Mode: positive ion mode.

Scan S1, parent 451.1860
137.9983;10 / 146.0966;9 / 159.1153;12 / 163.0372;8 / 165.0512;12 "C10H7F2+" / 187.0565;12 / 228.0566;13 / 228.1182;11 / 235.0507;10 / 237.0820;18 / 239.0907;33 / 245.0025;11 / 254.0551;10 / 263.0739;9 "C14H15O3S+" / 271.1165;100 / 272.1217;30 / 279.0493;9 "C14H12FO3S+" / 289.1278;12 / 332.1093;9 "C18H16F2NO3+" / 403.1240;10 / 432.1334;10 / 451.1842;49 "C23H29F2N2O3S+ precursor"
Annotation: Tentative composition C23H29F2N2O3S+. RT 0.6 min.
Ranked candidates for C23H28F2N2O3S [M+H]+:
  CCS(=O)(=O)NC1CCN(C(=O)C(C)C)C1Cc1cccc(-c2cccc(F)c2)c1F (in silico): 11%
  none of these: 89%

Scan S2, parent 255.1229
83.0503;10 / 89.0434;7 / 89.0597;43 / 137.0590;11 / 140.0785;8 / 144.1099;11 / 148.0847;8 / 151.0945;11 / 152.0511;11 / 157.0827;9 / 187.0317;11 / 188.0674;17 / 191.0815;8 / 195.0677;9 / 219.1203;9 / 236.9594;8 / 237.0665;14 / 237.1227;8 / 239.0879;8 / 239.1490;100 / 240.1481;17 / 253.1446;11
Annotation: Small ions: 89.0597 C4H9O2+. Often a marker: 89.0597 (polyethylene glycol unit); isomers are possible. Formula: undetermined. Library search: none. RT 0.7 min.

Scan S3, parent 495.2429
85.0285;4 "C4H5O2+" / 163.0752;7 "C10H11O2+" / 212.0771;3 / 219.0820;5 / 222.0704;4 / 223.0660;4 "C5H11N4O6+" / 237.0873;4 / 249.1043;5 "C7H18N2NaO6+" / 251.1209;3 / 253.1243;4 / 267.1571;7 / 277.1172;10 "C14H17N2O4+" / 285.0182;3 / 295.1327;13 "C19H19O3+" / 313.1382;5 "C14H21N2O6+" / 317.1293;4 / 331.1503;3 / 437.2330;11 / 492.1853;3 / 493.2288;4 / 493.2646;4 / 495.2409;100 "C21H36N4NaO8+ precursor"
Annotation: Tentatively Laninamivir octanoate, CCCCCCCC(=O)OCC(O)C(OC)C1OC(C(=O)O)=CC(NC(=N)N)C1NC(C)=O or a related isomer (C21H36N4O8, [M+Na]+). Another ion of the same compound would help confirm this. RT 2.5 min.

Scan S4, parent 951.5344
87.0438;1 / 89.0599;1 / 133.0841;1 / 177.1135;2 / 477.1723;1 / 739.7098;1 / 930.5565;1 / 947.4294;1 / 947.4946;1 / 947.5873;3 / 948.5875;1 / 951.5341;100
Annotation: Small ions: 89.0599 C4H9O2+, 87.0438 C4H7O2+. Often a marker: 89.0599 (polyethylene glycol unit); isomers are possible. Formula: undetermined. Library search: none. RT 3.1 min.

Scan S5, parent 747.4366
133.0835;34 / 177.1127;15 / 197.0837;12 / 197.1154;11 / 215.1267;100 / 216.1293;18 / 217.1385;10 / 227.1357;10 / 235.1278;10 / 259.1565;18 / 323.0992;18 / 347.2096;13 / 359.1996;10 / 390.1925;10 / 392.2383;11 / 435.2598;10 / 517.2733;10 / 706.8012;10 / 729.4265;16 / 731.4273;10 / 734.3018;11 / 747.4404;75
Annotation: Tentative composition C34H67O17+. Another ion of the same compound would help confirm this. RT 3.7 min.

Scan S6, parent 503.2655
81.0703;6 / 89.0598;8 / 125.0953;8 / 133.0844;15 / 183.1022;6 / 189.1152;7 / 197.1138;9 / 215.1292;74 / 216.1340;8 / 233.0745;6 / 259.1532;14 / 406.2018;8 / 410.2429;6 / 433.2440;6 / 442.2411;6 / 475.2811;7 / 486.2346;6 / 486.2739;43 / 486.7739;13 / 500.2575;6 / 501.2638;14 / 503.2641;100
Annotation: Small ions: 89.0598 C4H9O2+, 81.0703 C6H9+. Formula: undetermined. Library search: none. RT 3.9 min.

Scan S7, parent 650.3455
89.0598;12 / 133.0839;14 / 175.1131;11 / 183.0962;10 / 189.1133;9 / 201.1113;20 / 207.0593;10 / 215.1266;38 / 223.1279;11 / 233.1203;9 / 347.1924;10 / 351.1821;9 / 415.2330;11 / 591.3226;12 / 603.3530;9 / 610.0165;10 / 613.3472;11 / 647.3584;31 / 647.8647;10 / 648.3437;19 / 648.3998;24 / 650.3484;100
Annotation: Small ions: 89.0598 C4H9O2+. Often a marker: 89.0598 (polyethylene glycol unit); isomers are possible. Formula: undetermined. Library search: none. RT 4.5 min.

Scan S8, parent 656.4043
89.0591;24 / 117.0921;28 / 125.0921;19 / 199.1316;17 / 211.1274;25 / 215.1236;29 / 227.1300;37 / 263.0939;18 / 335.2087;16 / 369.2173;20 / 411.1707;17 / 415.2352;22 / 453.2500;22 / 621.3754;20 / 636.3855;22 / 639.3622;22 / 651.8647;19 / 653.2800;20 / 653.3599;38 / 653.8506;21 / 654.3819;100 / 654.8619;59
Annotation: Small ions: 89.0591 C4H9O2+. Often a marker: 89.0591 (polyethylene glycol unit); isomers are possible. Formula: undetermined. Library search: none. RT 5.1 min.

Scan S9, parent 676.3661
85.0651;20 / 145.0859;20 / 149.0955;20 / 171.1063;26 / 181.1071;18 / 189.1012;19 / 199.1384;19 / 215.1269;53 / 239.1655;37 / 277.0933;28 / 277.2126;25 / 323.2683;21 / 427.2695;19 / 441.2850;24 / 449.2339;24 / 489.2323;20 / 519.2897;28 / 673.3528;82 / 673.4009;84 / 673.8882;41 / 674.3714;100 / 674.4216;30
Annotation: Small ions: 145.0859 C7H13O3+, 85.0651 C5H9O+. Formula: undetermined. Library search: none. RT 5.2 min.

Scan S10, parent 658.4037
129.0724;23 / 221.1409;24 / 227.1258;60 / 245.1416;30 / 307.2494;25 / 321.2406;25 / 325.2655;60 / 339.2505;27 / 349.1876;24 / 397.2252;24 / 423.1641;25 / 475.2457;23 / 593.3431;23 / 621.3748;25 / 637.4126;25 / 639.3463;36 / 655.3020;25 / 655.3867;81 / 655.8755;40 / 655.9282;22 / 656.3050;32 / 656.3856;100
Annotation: Formula: undetermined. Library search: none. RT 5.3 min.

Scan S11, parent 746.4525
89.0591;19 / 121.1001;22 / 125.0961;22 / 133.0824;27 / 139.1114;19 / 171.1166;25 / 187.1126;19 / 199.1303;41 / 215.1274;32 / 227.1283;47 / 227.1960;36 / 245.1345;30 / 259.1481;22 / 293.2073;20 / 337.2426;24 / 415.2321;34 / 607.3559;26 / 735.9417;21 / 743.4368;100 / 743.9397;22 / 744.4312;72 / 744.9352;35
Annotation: Small ions: 171.1166 C13H15+, 139.1114 C9H15O+, 125.0961 C8H13O+, 89.0591 C4H9O2+. Often a marker: 89.0591 (polyethylene glycol unit); isomers are possible. Formula: undetermined. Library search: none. RT 5.6 min.

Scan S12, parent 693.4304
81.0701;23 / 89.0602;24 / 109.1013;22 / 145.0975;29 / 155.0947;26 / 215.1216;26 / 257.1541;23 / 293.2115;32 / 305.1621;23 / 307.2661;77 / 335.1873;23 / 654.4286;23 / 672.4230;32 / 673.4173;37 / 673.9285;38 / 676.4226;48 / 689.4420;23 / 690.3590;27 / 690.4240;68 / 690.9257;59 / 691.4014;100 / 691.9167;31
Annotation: Small ions: 109.1013 C8H13+, 89.0602 C4H9O2+, 81.0701 C6H9+. Often a marker: 89.0602 (polyethylene glycol unit); isomers are possible. Formula: undetermined. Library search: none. RT 5.8 min.

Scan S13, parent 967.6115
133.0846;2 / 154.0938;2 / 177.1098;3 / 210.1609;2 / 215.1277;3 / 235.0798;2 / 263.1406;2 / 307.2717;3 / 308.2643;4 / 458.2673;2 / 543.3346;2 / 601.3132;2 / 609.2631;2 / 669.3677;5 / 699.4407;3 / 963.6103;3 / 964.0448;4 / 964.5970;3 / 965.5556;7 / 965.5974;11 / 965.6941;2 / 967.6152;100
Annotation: Formula: undetermined. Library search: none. RT 5.8 min.

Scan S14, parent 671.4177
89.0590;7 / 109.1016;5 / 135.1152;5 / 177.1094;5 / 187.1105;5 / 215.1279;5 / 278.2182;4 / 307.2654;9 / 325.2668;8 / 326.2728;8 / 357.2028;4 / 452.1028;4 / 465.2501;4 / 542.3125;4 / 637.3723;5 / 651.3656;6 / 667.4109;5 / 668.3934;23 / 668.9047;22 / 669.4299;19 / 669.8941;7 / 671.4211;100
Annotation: Small ions: 109.1016 C8H13+, 89.0590 C4H9O2+. Often a marker: 89.0590 (polyethylene glycol unit); isomers are possible. Formula: undetermined. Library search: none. RT 6.2 min.

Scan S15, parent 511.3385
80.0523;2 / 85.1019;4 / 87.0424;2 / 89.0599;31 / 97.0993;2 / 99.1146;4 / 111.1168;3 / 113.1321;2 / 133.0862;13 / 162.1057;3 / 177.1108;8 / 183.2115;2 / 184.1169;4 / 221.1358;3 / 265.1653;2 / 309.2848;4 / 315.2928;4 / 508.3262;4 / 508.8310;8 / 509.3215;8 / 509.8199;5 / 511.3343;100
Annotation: Small ions: 133.0862 C6H13O3+, 113.1321 C8H17+, 111.1168 C8H15+, 89.0599 C4H9O2+. Often a marker: 133.0862 (polyethylene glycol unit), 89.0599 (polyethylene glycol unit); isomers are possible. Formula: undetermined. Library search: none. RT 6.9 min.

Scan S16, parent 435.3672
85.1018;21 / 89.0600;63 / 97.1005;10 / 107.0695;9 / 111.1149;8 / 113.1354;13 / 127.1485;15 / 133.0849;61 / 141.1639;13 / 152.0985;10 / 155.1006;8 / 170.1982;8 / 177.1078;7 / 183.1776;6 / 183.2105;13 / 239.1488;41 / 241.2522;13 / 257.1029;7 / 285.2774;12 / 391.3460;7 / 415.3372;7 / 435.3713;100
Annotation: Small ions: 141.1639 C10H21+, 127.1485 C9H19+, 107.0695 C4H11O3+, 97.1005 C7H13+, 89.0600 C4H9O2+. Often a marker: 89.0600 (polyethylene glycol unit); isomers are possible. Formula: undetermined. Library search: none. RT 7.1 min.

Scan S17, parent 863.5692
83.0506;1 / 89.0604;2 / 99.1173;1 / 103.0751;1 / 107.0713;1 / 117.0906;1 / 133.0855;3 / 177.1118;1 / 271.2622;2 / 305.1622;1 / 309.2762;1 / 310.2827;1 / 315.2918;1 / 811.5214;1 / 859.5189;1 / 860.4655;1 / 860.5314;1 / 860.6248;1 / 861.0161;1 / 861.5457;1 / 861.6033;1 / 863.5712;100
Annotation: Small ions: 133.0855 C6H13O3+, 117.0906 C6H13O2+, 103.0751 C5H11O2+, 99.1173 C7H15+. Often a marker: 133.0855 (polyethylene glycol unit); isomers are possible. Formula: undetermined. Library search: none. RT 7.2 min.

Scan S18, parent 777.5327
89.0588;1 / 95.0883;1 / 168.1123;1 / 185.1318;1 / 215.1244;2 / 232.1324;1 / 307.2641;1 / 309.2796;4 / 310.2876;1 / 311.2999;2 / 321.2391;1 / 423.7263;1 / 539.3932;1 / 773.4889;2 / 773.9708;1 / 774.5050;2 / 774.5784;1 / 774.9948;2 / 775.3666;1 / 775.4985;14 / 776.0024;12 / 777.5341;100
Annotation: Small ions: 168.1123 C8H14N3O+, 89.0588 C4H9O2+. Formula: undetermined. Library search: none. RT 7.6 min.

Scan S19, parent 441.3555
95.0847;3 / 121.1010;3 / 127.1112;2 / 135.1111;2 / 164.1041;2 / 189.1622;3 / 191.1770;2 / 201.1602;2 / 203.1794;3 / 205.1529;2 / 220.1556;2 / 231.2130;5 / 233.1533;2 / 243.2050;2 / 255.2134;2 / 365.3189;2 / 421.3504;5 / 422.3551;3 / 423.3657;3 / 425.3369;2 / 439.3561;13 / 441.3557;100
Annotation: Small ions: 121.1010 C9H13+, 95.0847 C7H11+. Formula: undetermined. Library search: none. RT 7.7 min.

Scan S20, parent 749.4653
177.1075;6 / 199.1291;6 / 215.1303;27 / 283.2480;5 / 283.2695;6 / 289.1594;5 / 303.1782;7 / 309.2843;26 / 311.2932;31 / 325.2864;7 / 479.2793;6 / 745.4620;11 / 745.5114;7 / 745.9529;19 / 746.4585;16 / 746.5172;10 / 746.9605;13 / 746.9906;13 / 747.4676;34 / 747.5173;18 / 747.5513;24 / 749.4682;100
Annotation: Formula: undetermined. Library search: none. RT 7.7 min.

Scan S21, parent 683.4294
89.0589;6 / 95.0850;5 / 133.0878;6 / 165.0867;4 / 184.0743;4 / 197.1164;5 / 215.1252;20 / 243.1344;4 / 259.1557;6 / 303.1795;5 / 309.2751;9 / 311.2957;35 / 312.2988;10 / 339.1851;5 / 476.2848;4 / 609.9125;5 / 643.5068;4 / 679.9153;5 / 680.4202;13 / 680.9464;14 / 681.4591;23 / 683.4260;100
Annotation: Small ions: 95.0850 C7H11+, 89.0589 C4H9O2+. Often a marker: 89.0589 (polyethylene glycol unit); isomers are possible. Formula: undetermined. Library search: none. RT 7.8 min.

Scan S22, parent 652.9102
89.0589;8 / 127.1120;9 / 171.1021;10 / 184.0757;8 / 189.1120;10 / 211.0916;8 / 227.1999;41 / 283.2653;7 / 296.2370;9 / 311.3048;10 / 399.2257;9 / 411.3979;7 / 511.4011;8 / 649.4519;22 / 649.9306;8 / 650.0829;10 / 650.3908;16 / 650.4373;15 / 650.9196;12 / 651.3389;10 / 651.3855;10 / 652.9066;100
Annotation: Small ions: 171.1021 C9H15O3+, 127.1120 C8H15O+, 89.0589 C4H9O2+. Often a marker: 89.0589 (polyethylene glycol unit); isomers are possible. Formula: undetermined. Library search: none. RT 8.3 min.
